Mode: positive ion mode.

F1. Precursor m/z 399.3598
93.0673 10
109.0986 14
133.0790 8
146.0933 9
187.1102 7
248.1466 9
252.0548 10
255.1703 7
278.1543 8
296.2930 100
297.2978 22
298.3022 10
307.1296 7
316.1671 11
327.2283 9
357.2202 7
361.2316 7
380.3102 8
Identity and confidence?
Assigned ions: 296.2930 C19H38NO+, 187.1102 C13H15O+, 109.0986 C8H13+. Tentatively pendecamaine, CCCCCCCCCCCCCCCC(=O)NCCC[N+](C)(C)CC(=O)[O-] or a related isomer (C23H46N2O3, [M+H]+). Estimated probability 0.66. Eluted at 347 s.
Ranked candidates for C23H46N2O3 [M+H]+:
  66% pendecamaine, CCCCCCCCCCCCCCCC(=O)NCCC[N+](C)(C)CC(=O)[O-]
  34% none of these

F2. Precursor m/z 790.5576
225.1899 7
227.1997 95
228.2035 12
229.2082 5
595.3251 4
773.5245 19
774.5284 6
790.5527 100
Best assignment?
Mass differences fit NH3 to 773.5245. Tentatively CCCCCCCCCCCC(=O)OCCOCCOCCOCCOCCOCCOCCOCCOCCOCCOCCOCCOCCO or a related isomer (C38H76O15, [M+NH4]+). A better scan would help confirm this. Estimated probability 0.53. Eluted at 375 s.
Ranked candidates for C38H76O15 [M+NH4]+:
  53% CCCCCCCCCCCC(=O)OCCOCCOCCOCCOCCOCCOCCOCCOCCOCCOCCOCCOCCO
  47% none of these

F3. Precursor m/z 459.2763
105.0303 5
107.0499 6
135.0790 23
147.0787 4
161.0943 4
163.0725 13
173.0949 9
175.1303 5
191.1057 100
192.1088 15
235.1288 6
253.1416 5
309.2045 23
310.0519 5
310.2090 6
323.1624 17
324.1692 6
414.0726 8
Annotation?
Ion formula probably C27H39O6+. A better scan would help confirm this. Estimated probability 0.66. Eluted at 365 s.
Ranked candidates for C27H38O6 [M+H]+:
  35% CCCCOCCOCC(O)COc1ccc(C(C)(C)c2ccc(OCC3CO3)cc2)cc1
  65% none of these

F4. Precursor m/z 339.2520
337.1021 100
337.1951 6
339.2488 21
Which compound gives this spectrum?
Ion formula probably C18H36NaO4+. A better scan would help confirm this. Some main peaks are unassigned, so the spectrum may be mixed. Eluted at 328 s.

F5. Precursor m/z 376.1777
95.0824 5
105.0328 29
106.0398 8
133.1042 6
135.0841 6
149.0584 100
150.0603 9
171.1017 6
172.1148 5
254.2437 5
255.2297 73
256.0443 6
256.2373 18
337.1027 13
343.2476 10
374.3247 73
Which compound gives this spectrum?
Tentatively Triethylene glycol dibenzoate, O=C(OCCOCCOCCOC(=O)c1ccccc1)c1ccccc1 (C20H22O6, [M+NH4]+). Some main peaks are unassigned, so the spectrum may be mixed. Eluted at 324 s.

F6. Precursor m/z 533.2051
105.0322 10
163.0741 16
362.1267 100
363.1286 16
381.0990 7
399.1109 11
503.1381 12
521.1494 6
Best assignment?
Tentatively C#CCN(Cc1cc2c(=O)[nH]c(C)nc2cc1C)c1ccc(C(=O)NC(CCc2nn[nH]n2)C(=O)O)c(F)c1 (C26H25FN8O4, [M+H]+). A better scan would help confirm this. Estimated probability 0.65. Eluted at 367 s.
Ranked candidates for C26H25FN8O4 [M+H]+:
  65% C#CCN(Cc1cc2c(=O)[nH]c(C)nc2cc1C)c1ccc(C(=O)NC(CCc2nn[nH]n2)C(=O)O)c(F)c1
  35% none of these

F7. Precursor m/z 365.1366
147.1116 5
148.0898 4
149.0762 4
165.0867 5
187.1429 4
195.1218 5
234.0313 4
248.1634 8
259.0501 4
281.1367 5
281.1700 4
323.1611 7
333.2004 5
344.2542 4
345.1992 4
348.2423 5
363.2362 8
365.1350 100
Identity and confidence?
Ion formula C20H22NaO5+; adduct and structure open. This ion alone may not settle the call. Eluted at 327 s.

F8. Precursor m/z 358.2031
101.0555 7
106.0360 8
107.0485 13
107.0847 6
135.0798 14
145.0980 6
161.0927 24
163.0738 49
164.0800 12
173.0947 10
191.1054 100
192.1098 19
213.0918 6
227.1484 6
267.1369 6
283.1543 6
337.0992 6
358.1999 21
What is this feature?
Ion formula probably C21H28NO4+. Estimated probability 0.86. Eluted at 339 s.

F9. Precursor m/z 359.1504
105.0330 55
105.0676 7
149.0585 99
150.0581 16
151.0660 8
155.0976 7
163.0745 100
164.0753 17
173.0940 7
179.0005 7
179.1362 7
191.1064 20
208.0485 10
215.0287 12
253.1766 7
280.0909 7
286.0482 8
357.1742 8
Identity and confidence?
Tentatively Triethylene glycol dibenzoate, O=C(OCCOCCOCCOC(=O)c1ccccc1)c1ccccc1 or a related isomer (C20H22O6, [M+H]+). Estimated probability 0.58. Eluted at 325 s.
Ranked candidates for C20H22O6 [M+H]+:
  43% Triethylene glycol dibenzoate, O=C(OCCOCCOCCOC(=O)c1ccccc1)c1ccccc1
  57% none of these

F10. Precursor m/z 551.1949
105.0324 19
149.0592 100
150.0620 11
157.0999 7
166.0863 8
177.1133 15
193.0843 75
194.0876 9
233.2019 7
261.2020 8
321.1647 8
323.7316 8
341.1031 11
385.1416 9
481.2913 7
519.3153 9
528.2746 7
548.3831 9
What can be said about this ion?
C30H31O10+; most likely C30H30O10 as [M+H]+. No structure assigned. Likely class: Benzene and substituted derivatives. A better scan would help confirm this. Estimated probability 0.86. Eluted at 361 s.
Ranked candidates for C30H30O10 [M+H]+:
  18% O=C(OCCOCCOC(=O)c1ccccc1C(=O)OCCOCCOC(=O)c1ccccc1)c1ccccc1 (in silico)
  82% none of these

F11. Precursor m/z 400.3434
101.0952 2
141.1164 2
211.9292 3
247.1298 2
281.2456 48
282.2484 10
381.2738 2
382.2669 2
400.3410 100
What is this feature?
Main product ions: 281.2456 C18H33O2+, 101.0952 C6H13O+. Ion formula probably C23H46NO4+. Estimated probability 0.79. Eluted at 331 s.
Ranked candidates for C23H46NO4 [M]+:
  31% 2-[(3S)-3-acetyloxyhexadecanoyl]oxyethyl-trimethylazanium, CCCCCCCCCCCCCC(CC(=O)OCC[N+](C)(C)C)OC(C)=O
  69% none of these

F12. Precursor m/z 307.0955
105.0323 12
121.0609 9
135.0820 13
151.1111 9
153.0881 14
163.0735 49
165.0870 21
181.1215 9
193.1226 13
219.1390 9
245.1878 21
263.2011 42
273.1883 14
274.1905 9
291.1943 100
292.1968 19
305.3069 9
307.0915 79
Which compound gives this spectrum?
Ion formula probably C17H16NaO4+. Some main peaks are unassigned, so the spectrum may be mixed. Eluted at 348 s.

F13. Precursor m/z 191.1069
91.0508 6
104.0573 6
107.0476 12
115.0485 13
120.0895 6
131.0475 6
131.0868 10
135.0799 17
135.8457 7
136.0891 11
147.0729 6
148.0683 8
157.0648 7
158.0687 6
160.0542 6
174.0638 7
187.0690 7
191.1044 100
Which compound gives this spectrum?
Mass differences fit C2H4O2 to 131.0868. Ion formula probably C12H15O2+. May be an in-source fragment. Eluted at 336 s.

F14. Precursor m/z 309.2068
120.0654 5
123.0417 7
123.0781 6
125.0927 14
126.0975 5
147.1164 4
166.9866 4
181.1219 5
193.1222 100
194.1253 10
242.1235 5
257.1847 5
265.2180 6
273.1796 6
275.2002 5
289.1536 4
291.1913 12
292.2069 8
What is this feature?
Fragments: 291.1913 C18H27O3+, 193.1222 C12H17O2+, 123.0417 C7H7O2+. Ion formula probably C18H29O4+. Estimated probability 0.57. Eluted at 345 s.

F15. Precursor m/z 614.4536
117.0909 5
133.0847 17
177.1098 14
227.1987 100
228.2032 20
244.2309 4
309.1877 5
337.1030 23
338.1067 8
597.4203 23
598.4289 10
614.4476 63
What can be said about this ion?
Mass differences fit NH3 to 597.4203. Ion formula probably C30H64NO11+. Estimated probability 0.65. Eluted at 376 s.
Ranked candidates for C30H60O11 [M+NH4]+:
  39% CCCCCCCCCCCC(=O)OCCOCCOCCOCCOCCOCCOCCOCCOCCO
  61% none of these

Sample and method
Organism or sample type: Homo sapiens
Acquired on: maXis
Study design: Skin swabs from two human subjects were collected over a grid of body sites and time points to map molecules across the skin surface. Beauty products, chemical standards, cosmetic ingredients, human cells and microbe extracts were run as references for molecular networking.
Sample metadata: material: skin swab
Study: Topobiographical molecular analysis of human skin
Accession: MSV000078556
